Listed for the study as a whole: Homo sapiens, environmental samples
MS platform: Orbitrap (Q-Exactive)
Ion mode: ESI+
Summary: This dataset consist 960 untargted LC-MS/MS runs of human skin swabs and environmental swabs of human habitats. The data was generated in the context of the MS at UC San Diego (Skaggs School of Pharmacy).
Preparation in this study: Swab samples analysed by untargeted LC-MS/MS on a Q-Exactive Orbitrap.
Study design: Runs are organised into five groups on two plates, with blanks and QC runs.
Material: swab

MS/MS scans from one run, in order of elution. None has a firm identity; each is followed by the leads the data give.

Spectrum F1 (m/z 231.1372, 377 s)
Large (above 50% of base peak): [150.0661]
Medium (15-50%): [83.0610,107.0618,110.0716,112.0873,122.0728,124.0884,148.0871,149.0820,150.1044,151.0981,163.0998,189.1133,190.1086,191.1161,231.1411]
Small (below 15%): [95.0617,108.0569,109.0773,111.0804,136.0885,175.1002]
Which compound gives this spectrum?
By mass alone: 148.0871 C8H10N3+, 112.0873 C5H10N3+, 110.0716 C5H8N3+, 83.0610 C4H7N2+.

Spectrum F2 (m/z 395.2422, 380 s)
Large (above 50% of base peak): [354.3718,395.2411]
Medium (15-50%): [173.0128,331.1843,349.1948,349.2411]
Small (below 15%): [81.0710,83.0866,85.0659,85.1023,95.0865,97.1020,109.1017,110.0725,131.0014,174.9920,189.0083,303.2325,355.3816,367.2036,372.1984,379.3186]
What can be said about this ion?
By mass alone: 109.1017 C8H13+, 97.1020 C7H13+, 95.0865 C7H11+.

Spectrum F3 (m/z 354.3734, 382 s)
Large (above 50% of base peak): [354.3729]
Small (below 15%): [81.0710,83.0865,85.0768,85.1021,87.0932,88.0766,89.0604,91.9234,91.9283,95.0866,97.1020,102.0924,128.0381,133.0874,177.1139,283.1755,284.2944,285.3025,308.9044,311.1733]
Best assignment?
[M+H]+ of C23H47NO; probably amylamine-C18:0, CCCCCCCCCCCCCCCCCC(=O)NCCCCC or a near isomer. Likely class: Fatty Acyls.
Annotated peaks: 354.3729 C23H48NO+ (precursor); 284.2944 C18H38NO+ (loss of C5H10); 102.0924 C5H12NO+; 97.1020 C7H13+; 95.0866 C7H11+; 88.0766 C4H10NO+; 85.1021 C6H13+; 83.0865 C6H11+; 81.0710 C6H9+
Possible structures for C23H47NO [M+H]+ (probability): N-(3-methylbutyl)octadecanamide, CCCCCCCCCCCCCCCCCC(=O)NCCC(C)C, p=0.07; amylamine-C18:0, CCCCCCCCCCCCCCCCCC(=O)NCCCCC, p=0.05; CCCCCCCCCCCCCCCCCC(=O)NCC(C)CC (in silico), p=0.04; other, p=0.84
